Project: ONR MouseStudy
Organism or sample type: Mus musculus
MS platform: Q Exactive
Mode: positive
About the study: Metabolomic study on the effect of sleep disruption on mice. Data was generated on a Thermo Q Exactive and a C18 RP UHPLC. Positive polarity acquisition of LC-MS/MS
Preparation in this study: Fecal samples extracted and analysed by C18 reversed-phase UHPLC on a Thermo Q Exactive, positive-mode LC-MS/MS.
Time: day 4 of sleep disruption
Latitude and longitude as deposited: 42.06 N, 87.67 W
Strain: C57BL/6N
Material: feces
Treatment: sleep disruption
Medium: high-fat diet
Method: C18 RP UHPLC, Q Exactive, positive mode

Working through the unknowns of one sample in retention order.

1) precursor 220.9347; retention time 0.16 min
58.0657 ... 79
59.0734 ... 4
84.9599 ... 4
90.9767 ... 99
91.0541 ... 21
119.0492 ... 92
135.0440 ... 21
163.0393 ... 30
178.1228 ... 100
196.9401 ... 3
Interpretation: Unassigned.

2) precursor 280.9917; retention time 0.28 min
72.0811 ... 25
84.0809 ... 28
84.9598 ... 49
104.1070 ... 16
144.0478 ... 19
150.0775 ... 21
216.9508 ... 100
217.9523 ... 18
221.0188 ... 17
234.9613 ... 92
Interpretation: Likely inorganic or metal-containing ion.

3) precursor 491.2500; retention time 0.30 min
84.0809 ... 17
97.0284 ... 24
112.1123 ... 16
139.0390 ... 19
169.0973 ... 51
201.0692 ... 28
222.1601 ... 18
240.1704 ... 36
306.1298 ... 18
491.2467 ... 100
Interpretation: Small ions: 112.1123 C7H14N+, 84.0809 C5H10N+.

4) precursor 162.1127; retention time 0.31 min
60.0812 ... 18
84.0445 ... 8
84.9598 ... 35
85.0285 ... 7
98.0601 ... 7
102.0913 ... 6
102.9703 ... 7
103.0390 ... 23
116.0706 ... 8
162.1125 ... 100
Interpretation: The ion is C7H16NO3+.
Peaks: 60.0812 C3H10N+; 84.0445 C4H6NO+; 85.0285 C4H5O2+; 98.0601 C5H8NO+; 102.0913 C5H12NO+; 103.0390 C4H7O3+; 116.0706 C5H10NO2+; 162.1125 C7H16NO3+ (precursor)

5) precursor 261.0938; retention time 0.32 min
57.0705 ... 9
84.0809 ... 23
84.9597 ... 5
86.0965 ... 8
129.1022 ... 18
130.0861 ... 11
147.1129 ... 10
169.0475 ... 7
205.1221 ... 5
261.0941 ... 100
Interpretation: Small ions: 57.0705 C4H9+.

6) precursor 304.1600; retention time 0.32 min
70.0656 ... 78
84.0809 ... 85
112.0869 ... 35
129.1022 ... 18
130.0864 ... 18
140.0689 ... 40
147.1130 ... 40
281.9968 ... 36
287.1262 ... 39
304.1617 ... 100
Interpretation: Small ions: 84.0809 C5H10N+, 70.0656 C4H8N+.

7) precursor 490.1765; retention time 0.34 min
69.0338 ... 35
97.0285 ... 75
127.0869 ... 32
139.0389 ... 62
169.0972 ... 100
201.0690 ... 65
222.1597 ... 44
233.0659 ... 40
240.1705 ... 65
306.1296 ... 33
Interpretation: No confident match or formula.

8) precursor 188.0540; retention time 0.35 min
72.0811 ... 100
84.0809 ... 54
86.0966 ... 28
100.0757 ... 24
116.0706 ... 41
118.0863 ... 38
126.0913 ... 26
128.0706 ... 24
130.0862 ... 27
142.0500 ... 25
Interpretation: The ion is C6H7N5NaO+. Another ion of the same compound would help confirm this. Much of the strong signal is not assigned to this ion.

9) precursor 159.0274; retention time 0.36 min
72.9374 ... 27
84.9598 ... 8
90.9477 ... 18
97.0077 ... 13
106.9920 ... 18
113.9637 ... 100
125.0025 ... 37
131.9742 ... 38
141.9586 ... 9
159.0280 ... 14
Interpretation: Likely inorganic or metal-containing ion.

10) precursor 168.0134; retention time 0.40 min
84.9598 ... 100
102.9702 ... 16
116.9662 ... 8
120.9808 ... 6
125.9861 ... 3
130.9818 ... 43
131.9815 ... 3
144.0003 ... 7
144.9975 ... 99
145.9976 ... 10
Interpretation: Likely inorganic or metal-containing ion.

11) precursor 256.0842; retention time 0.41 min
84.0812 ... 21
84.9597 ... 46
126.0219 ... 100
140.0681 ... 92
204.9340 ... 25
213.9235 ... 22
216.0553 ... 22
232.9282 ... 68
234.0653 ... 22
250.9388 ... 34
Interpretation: Small ions: 84.0812 C5H10N+.

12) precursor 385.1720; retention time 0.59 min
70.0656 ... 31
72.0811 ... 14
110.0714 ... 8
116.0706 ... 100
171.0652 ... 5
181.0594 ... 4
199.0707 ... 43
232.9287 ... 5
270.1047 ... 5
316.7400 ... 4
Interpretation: Ion C16H25N4O7+, likely [M+H]+ of C16H24N4O7; structure open.
Peaks: 70.0656 C4H8N+; 72.0811 C4H10N+; 110.0714 C5H8N3+; 116.0706 C5H10NO2+; 171.0652 C8H11O4+; 199.0707 C8H11N2O4+

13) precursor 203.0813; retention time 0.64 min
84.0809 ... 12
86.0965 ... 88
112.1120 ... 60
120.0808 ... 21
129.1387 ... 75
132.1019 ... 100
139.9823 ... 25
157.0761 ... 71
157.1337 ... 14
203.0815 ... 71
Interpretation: Tentative composition C11H11N2O2+. This scan alone may not settle the call. Much of the strong signal is not assigned to this ion.

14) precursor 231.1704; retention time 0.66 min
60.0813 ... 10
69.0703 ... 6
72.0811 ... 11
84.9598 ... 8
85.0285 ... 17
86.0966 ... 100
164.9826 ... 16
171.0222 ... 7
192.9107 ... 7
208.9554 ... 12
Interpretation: Tentative composition C11H23N2O3+.
Chance of each structure for C11H22N2O3 [M+H]+: Leucylvaline, CC(C)CC(N)C(=O)NC(C(=O)O)C(C)C (0.09); H-Ile-Val-OH, CCC(C)C(N)C(=O)NC(C(=O)O)C(C)C (0.09); none of these (0.82)
Peaks: 60.0813 C3H10N+; 69.0703 C5H9+; 72.0811 C4H10N+; 85.0285 C4H5O2+; 86.0966 C5H12N+

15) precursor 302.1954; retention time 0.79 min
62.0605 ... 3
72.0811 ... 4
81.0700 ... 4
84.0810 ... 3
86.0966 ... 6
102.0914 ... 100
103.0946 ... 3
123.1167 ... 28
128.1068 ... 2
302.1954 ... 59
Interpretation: Tentatively CC1(C)CC(OC(=O)CCC(=O)O)CC(C)(C)N1CCO (C15H27NO5, [M+H]+).
Chance of each structure for C15H27NO5 [M+H]+: CC1(C)CC(OC(=O)CCC(=O)O)CC(C)(C)N1CCO (0.64); CC1(C)CC(O)CC(C)(C)N1CCOC(=O)CCC(=O)O (0.05); CCON1C(C)(C)CC(OC(=O)CCC(=O)O)CC1(C)C (0.04); CC(O)N1C(C)(C)CC(OC(=O)CCC(=O)O)CC1(C)C (0.03); none of these (0.24)
Peaks: 86.0966 C5H12N+; 102.0914 C5H12NO+; 123.1167 C9H15+; 302.1954 C15H28NO5+ (precursor)

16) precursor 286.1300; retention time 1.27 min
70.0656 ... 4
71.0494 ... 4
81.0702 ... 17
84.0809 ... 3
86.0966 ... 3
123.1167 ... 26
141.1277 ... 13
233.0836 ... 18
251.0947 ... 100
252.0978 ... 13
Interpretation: Tentative composition C10H24NO6S+.
Peaks: 81.0702 C6H9+; 123.1167 C9H15+; 141.1277 C9H17O+; 233.0836 C10H17O4S+; 251.0947 C10H19O5S+

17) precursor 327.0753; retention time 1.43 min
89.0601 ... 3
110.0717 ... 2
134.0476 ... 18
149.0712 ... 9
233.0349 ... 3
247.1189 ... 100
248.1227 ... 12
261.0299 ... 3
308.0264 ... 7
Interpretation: Tentative composition C12H15N4O5S+.
Peaks: 134.0476 C7H6N2O+•; 149.0712 C8H9N2O+; 247.1189 C12H15N4O2+

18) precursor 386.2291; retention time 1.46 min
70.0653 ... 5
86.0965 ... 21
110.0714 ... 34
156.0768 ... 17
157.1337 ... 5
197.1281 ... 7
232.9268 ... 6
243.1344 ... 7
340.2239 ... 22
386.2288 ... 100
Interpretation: Tentative composition C18H32N3O6+.
Peaks: 70.0653 C4H8N+; 86.0965 C5H12N+; 110.0714 C5H8N3+; 156.0768 C6H10N3O2+; 157.1337 C8H17N2O+; 197.1281 C10H17N2O2+; 243.1344 C11H19N2O4+; 340.2239 C17H30N3O4+; 386.2288 C18H32N3O6+ (precursor)

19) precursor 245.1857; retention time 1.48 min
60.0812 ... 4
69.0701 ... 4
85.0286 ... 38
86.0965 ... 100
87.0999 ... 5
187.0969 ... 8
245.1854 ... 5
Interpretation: Tentatively Leucylleucine, CC(C)CC(N)C(=O)NC(CC(C)C)C(=O)O or a related isomer (C12H24N2O3, [M+H]+). Class: Carboxylic acids and derivatives.
Chance of each structure for C12H24N2O3 [M+H]+: Leucylleucine, CC(C)CC(N)C(=O)NC(CC(C)C)C(=O)O (0.55); H-Leu-Ile-OH, CCC(C)C(NC(=O)C(N)CC(C)C)C(=O)O (0.05); H-Ile-Leu-OH, CCC(C)C(N)C(=O)NC(CC(C)C)C(=O)O (0.04); Isoleucylisoleucine, CCC(C)C(N)C(=O)NC(C(=O)O)C(C)CC (0.03); none of these (0.33)
Peaks: 69.0701 C5H9+; 85.0286 C4H5O2+; 86.0965 C5H12N+; 245.1854 C12H25N2O3+ (precursor)

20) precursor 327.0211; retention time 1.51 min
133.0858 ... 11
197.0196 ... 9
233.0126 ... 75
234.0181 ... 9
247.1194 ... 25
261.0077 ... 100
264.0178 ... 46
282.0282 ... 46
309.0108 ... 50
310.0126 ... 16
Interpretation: Tentatively Hirudonucleodisulfide b, CSc1c(C(O)CO)sc2nc3[nH]c(=O)[nH]c(=O)c3nc12 (C11H10N4O4S2, [M+H]+). Class: Pteridines and derivatives.
Chance of each structure for C11H10N4O4S2 [M+H]+: Hirudonucleodisulfide b, CSc1c(C(O)CO)sc2nc3[nH]c(=O)[nH]c(=O)c3nc12 (0.56); none of these (0.44)
Peaks: 197.0196 C8H9N2S2+; 233.0126 C9H5N4O2S+; 309.0108 C11H9N4O3S2+

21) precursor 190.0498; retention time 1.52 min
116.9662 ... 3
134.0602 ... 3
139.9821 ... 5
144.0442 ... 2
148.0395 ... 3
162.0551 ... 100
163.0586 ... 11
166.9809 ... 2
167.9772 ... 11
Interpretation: Tentatively Kynurenic acid, O=C(O)c1cc(=O)c2ccccc2[nH]1 (C10H7NO3, [M+H]+). Class: Quinolines and derivatives.
Chance of each structure for C10H7NO3 [M+H]+: Kynurenic acid, O=C(O)c1cc(=O)c2ccccc2[nH]1 (0.68); none of these (0.32)
Peaks: 162.0551 C9H8NO2+

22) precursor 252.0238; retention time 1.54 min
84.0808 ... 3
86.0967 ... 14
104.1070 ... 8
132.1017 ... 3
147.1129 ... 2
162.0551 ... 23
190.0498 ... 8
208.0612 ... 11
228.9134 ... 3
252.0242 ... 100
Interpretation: Unassigned.

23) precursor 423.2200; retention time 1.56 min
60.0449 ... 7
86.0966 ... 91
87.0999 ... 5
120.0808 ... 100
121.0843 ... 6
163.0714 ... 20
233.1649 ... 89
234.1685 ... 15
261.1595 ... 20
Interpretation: Ion C20H31N4O6+, likely [M+H]+ of C20H30N4O6; structure open.
Peaks: 60.0449 C2H6NO+; 86.0966 C5H12N+; 120.0808 C8H10N+; 163.0714 C5H11N2O4+; 233.1649 C14H21N2O+; 261.1595 C15H21N2O2+

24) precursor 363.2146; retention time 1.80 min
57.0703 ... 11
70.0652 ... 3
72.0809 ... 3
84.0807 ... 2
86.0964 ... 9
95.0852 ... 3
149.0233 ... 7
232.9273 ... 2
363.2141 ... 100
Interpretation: Small ions: 95.0852 C7H11+, 86.0964 C5H12N+, 84.0807 C5H10N+, 72.0809 C4H10N+, 70.0652 C4H8N+, 57.0703 C4H9+.

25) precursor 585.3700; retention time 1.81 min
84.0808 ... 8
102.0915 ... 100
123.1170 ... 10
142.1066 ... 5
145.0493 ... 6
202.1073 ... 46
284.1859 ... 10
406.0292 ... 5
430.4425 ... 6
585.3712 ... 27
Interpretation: Tentative composition C30H53N2O9+.
Chance of each structure for C30H52N2O9 [M+H]+: CC1(C)CC(OC(=O)CCC(=O)OC2CC(C)(C)N(CCOC(=O)CCC(=O)O)C(C)(C)C2)CC(C)(C)N1CCO (in silico) (0.10); none of these (0.90)
Peaks: 84.0808 C5H10N+; 102.0915 C5H12NO+; 123.1170 C9H15+; 145.0493 C6H9O4+; 202.1073 C9H16NO4+; 284.1859 C15H26NO4+; 585.3712 C30H53N2O9+ (precursor)

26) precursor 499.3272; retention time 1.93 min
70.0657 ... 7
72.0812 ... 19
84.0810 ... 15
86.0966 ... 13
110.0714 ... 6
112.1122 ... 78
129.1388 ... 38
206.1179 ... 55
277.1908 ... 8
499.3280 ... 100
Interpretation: Tentatively O=C(CCc1ccccc1O)NCCCNCCCCNCCCNC(=O)CCc1ccccc1O or a related isomer (C28H42N4O4, [M+H]+).
Chance of each structure for C28H42N4O4 [M+H]+: O=C(CCc1ccccc1O)NCCCNCCCCNCCCNC(=O)CCc1ccccc1O (0.17); NCCCNCCCCN(CCCNC(=O)CCc1ccc(O)cc1)C(=O)CCc1ccc(O)cc1 (in silico) (0.07); O=C(CCc1ccc(O)cc1)NCCCNCCCCNCCCNC(=O)CCc1ccc(O)cc1 (0.04); none of these (0.72)
Peaks: 70.0657 C4H8N+; 72.0812 C4H10N+; 84.0810 C5H10N+; 86.0966 C5H12N+; 110.0714 C5H8N3+; 112.1122 C7H14N+; 129.1388 C7H17N2+; 206.1179 C12H16NO2+; 277.1908 C16H25N2O2+; 499.3280 C28H43N4O4+ (precursor)

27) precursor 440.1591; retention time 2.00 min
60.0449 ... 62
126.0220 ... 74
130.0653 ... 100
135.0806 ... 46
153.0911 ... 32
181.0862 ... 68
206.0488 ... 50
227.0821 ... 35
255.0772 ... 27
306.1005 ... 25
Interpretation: Small ions: 130.0653 C9H8N+, 60.0449 C2H6NO+.

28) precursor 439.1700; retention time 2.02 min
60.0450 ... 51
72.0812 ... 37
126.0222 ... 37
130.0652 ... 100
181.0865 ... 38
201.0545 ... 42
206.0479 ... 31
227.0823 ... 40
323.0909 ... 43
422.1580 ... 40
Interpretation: Small ions: 130.0652 C9H8N+, 72.0812 C4H10N+, 60.0450 C2H6NO+. Candidate ion formulas, none certain: C24H27N2O4S+ 0.10.

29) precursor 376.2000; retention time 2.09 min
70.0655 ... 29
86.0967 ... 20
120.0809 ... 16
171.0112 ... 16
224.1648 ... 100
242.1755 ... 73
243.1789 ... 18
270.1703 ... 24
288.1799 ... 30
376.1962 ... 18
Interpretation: Small ions: 120.0809 C8H10N+, 86.0967 C5H12N+, 70.0655 C4H8N+.

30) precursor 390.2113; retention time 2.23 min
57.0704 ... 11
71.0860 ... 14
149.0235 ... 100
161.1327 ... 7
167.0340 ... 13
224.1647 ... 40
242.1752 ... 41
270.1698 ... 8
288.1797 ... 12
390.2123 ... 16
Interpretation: Small ions: 161.1327 C12H17+, 71.0860 C5H11+, 57.0704 C4H9+.
